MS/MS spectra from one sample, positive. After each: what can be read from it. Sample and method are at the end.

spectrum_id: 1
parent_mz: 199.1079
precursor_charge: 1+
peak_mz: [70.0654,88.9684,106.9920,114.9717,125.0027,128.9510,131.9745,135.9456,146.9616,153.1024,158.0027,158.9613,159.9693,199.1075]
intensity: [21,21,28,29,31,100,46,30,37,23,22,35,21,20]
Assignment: Tentative composition C9H15N2O3+. Another ion of the same compound would help confirm this. Some main peaks are unassigned, so the spectrum may be mixed. Observed at 138 s.

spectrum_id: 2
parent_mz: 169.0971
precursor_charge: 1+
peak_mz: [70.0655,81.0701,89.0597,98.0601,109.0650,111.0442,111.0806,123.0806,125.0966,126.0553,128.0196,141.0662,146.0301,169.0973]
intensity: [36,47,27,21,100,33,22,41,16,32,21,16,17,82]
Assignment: Ion C8H13N2O2+, likely [M+H]+ of C8H12N2O2; structure open. Confidence 0.77. Observed at 119 s.
Candidates for C8H12N2O2 [M+H]+, with the chance of each: Cyclo(-Ala-Pro), CC1N=C(O)C2CCCN2C1=O: 0.13; other: 0.87
Fragment ions: 169.0973: C8H13N2O2+ (precursor); 141.0662: C6H9N2O2+; 126.0553: C6H8NO2+; 111.0806: C7H11O+; 111.0442: C6H7O2+; 109.0650: C7H9O+; 98.0601: C5H8NO+; 81.0701: C6H9+; 70.0655: C4H8N+

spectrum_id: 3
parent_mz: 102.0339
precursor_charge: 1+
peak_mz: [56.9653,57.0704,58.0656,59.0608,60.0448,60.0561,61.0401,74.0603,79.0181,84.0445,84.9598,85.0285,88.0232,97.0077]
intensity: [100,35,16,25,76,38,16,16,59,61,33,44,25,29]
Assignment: Not annotated. Observed at 135 s.

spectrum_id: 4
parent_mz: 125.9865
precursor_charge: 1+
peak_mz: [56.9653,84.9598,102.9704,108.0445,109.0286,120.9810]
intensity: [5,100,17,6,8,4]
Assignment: Probably not a sample metabolite as such: calcium adduct ion, CaC3H4NO2+. Confidence 0.65. Observed at 123 s.

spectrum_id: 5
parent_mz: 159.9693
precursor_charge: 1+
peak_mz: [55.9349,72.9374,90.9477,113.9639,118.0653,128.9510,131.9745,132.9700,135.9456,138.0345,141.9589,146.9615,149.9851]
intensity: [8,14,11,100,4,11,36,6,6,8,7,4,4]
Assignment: Likely inorganic or metal-containing ion. Confidence 0.80. Observed at 152 s.

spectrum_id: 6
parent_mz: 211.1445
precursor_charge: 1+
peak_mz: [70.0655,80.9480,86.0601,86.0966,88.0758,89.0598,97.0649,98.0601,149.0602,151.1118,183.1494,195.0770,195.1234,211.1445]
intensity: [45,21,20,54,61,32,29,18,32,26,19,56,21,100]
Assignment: Tentative composition C11H19N2O2+. A better scan would help confirm this. Confidence 0.73. Observed at 164 s.
Fragment ions: 211.1445: C11H19N2O2+ (precursor); 183.1494: C10H19N2O+; 151.1118: C10H15O+; 98.0601: C5H8NO+; 97.0649: C6H9O+; 88.0758: C4H10NO+; 86.0966: C5H12N+; 86.0601: C4H8NO+; 70.0655: C4H8N+

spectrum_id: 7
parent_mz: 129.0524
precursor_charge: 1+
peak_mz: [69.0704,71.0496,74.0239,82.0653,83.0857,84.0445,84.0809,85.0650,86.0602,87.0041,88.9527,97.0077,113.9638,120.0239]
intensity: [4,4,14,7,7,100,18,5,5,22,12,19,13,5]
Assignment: Low-mass fragments fit 84.0445 C4H6NO+, 74.0239 C2H4NO2+. Commonly read as 84.0445 (glutamate or glutamine fragment), though other structures fit. Observed at 166 s.

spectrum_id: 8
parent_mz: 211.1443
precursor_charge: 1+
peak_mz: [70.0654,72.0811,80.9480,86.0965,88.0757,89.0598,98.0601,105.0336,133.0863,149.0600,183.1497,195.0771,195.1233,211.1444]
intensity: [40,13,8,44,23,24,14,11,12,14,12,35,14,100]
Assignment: [M+H]+ of C11H18N2O2; probably Cyclo(proline-leucine), CC(C)CC1NC(=O)C2CCCN2C1=O or a near isomer. Confidence 0.80. Observed at 112 s.
Candidates for C11H18N2O2 [M+H]+, with the chance of each: Cyclo(proline-leucine), CC(C)CC1NC(=O)C2CCCN2C1=O: 0.45; CC(C)CC1C(=O)NC2CCCN2C1=O: 0.06; other: 0.49
Fragment ions: 211.1444: C11H19N2O2+ (precursor); 183.1497: C10H19N2O+; 105.0336: C7H5O+; 98.0601: C5H8NO+; 88.0757: C4H10NO+; 86.0965: C5H12N+; 72.0811: C4H10N+; 70.0654: C4H8N+

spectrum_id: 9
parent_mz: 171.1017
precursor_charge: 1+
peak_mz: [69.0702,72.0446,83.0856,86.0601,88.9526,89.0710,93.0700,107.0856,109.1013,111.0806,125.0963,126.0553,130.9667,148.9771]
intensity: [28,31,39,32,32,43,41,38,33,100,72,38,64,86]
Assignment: Ion C9H15O3+, likely [M+H]+ of C9H14O3; structure open. Observed at 141 s.

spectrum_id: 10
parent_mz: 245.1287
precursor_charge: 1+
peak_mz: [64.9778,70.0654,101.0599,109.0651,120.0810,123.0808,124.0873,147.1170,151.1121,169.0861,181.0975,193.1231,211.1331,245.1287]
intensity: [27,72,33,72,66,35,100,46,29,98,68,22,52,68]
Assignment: Tentative composition C14H17N2O2+. Confidence 0.60. Observed at 168 s.
Fragment ions: 245.1287: C14H17N2O2+ (precursor); 181.0975: C9H13N2O2+; 151.1121: C10H15O+; 147.1170: C11H15+; 123.0808: C8H11O+; 120.0810: C8H10N+; 109.0651: C7H9O+; 101.0599: C5H9O2+; 70.0654: C4H8N+

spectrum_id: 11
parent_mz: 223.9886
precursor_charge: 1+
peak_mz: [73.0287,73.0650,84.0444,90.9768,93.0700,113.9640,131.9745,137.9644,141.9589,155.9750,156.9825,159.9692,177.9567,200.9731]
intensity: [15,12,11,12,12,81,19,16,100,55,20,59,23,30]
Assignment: Likely inorganic or metal-containing ion. Confidence 0.65. Observed at 162 s.

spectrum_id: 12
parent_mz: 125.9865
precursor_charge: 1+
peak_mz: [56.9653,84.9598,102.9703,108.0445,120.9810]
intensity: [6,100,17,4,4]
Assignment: Probably not a sample metabolite as such: calcium adduct ion, CaC3H4NO2+. Confidence 0.65. Observed at 157 s.

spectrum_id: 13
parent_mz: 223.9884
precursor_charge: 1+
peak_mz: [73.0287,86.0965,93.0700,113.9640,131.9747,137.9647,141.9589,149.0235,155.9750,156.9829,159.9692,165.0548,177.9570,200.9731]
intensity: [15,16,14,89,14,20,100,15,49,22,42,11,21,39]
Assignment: Likely inorganic or metal-containing ion. Confidence 0.80. Observed at 126 s.

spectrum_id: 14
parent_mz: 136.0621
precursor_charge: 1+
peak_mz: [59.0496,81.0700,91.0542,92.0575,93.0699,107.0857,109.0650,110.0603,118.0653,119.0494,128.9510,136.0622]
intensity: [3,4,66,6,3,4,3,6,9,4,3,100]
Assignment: Tentative composition C5H6N5+. Observed at 116 s.

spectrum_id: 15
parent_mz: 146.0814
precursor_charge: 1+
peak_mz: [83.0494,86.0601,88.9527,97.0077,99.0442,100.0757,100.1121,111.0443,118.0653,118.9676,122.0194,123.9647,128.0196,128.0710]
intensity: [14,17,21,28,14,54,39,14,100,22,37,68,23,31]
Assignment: Tentative composition C6H12NO3+. Some main peaks are unassigned, so the spectrum may be mixed. Observed at 109 s.

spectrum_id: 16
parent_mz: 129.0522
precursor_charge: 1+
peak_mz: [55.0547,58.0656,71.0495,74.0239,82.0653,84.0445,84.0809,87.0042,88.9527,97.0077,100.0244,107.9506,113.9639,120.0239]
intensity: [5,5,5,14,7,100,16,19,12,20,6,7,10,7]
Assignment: Neutral losses: C3H6 to 87.0042. Low-mass fragments fit 84.0445 C4H6NO+, 74.0239 C2H4NO2+. Commonly read as 84.0445 (glutamate or glutamine fragment), though other structures fit. Observed at 124 s.

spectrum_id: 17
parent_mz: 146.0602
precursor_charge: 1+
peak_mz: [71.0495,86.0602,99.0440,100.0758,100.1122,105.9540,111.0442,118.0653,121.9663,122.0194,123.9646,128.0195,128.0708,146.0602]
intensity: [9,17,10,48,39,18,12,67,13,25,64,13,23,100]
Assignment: Tentative composition C9H8NO+. Some main peaks are unassigned, so the spectrum may be mixed. Observed at 122 s.

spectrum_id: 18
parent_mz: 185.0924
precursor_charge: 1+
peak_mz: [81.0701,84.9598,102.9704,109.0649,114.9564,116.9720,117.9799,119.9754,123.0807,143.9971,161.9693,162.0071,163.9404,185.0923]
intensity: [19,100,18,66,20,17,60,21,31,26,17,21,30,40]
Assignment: Tentative composition C8H13N2O3+. The call may need more than this one scan. Some main peaks are unassigned, so the spectrum may be mixed. Observed at 147 s.

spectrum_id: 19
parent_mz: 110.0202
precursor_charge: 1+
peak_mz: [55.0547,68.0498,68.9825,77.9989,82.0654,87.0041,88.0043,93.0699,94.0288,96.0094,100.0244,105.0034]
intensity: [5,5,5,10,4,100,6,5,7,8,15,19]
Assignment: Probably not a sample metabolite as such: magnesium adduct ion, MgC2H4N3O+. Confidence 0.91. Observed at 144 s.

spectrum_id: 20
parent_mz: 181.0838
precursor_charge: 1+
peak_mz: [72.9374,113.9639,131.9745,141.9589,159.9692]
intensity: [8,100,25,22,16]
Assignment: Likely inorganic or metal-containing ion. Confidence 0.80. Observed at 139 s.

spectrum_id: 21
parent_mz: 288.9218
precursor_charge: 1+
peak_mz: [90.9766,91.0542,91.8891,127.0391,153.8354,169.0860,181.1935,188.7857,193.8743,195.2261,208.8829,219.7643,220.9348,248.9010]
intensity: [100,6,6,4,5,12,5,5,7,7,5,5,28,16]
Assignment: Likely inorganic or metal-containing ion. Confidence 0.80. Observed at 107 s.

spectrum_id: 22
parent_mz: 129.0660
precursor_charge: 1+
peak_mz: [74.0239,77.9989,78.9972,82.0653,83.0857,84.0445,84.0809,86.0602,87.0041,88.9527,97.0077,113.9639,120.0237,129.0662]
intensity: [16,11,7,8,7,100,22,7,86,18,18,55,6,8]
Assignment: Composition C5H9N2O2+; not identified further. Some main peaks are unassigned, so the spectrum may be mixed. Observed at 158 s.

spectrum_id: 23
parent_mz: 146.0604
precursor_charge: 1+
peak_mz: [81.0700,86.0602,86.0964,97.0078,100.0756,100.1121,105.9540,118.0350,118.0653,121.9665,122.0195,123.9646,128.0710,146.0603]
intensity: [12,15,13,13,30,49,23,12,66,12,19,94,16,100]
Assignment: Tentative composition C9H8NO+. Some main peaks are unassigned, so the spectrum may be mixed. Observed at 145 s.

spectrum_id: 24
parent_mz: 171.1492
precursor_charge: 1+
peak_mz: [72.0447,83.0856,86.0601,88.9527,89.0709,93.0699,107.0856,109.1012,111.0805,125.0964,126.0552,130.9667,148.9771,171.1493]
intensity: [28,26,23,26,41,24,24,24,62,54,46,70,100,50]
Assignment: Ion C9H19N2O+, likely [M+H]+ of C9H18N2O; structure open. A better scan would help confirm this. Confidence 0.79. Observed at 136 s.
Fragment ions: 171.1493: C9H19N2O+ (precursor); 125.0964: C8H13O+; 111.0805: C7H11O+; 109.1012: C8H13+; 107.0856: C8H11+; 93.0699: C7H9+; 89.0709: C3H9N2O+; 86.0601: C4H8NO+; 83.0856: C6H11+; 72.0447: C3H6NO+

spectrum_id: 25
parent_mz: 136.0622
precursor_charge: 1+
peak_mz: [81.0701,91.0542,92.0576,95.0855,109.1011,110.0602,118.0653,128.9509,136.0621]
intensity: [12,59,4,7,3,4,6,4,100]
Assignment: Tentative composition C5H6N5+. Observed at 157 s.

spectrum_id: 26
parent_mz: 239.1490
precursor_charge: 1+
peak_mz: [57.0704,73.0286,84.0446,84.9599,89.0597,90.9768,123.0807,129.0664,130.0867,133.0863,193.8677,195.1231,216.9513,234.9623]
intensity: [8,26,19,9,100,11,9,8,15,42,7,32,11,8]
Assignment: Tentatively pentaethylene glycol, OCCOCCOCCOCCOCCO or a related isomer (C10H22O6, [M+H]+). Confidence 0.57. Observed at 113 s.
Candidates for C10H22O6 [M+H]+, with the chance of each: pentaethylene glycol, OCCOCCOCCOCCOCCO: 0.43; other: 0.57
Fragment ions: 195.1231: C8H19O5+; 133.0863: C6H13O3+; 123.0807: C8H11O+; 89.0597: C4H9O2+; 73.0286: C3H5O2+; 57.0704: C4H9+

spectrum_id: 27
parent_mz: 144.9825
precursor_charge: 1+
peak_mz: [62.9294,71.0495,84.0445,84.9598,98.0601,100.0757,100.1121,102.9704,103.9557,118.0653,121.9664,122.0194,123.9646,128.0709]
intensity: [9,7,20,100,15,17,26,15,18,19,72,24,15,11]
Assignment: Likely inorganic or metal-containing ion. Confidence 0.80. Observed at 166 s.

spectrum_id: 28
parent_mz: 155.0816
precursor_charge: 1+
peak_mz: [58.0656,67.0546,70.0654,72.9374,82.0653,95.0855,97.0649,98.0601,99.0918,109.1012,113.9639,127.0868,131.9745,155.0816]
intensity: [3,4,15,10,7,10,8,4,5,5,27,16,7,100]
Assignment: Composition C7H11N2O2+; not identified further. Observed at 139 s.

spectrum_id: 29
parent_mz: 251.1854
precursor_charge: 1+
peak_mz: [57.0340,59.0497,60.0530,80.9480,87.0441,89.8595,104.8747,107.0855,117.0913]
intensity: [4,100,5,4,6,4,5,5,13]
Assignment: [M+H]+ of C12H26O5; best candidate, uncertain: Tetrapropylene glycol, CC(O)COC(C)COC(C)COC(C)CO. Class: Organooxygen compounds. Confidence 0.51. Observed at 163 s.
Candidates for C12H26O5 [M+H]+, with the chance of each: Tetrapropylene glycol, CC(O)COC(C)COC(C)COC(C)CO: 0.51; CC(O)COCC(C)OC(C)COCC(C)O: 0.07; 1-[2-[2-(2-hydroxypropoxy)propoxy]propoxy]propan-2-ol, CC(O)COCC(C)OCC(C)OCC(C)O: 0.06; 3-[3-[3-(3-hydroxypropoxy)propoxy]propoxy]propan-1-ol, OCCCOCCCOCCCOCCCO: 0.04; other: 0.32
Fragment ions: 117.0913: C6H13O2+; 107.0855: C8H11+; 87.0441: C4H7O2+; 59.0497: C3H7O+; 57.0340: C3H5O+

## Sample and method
Run details: a blank or control run
Accession: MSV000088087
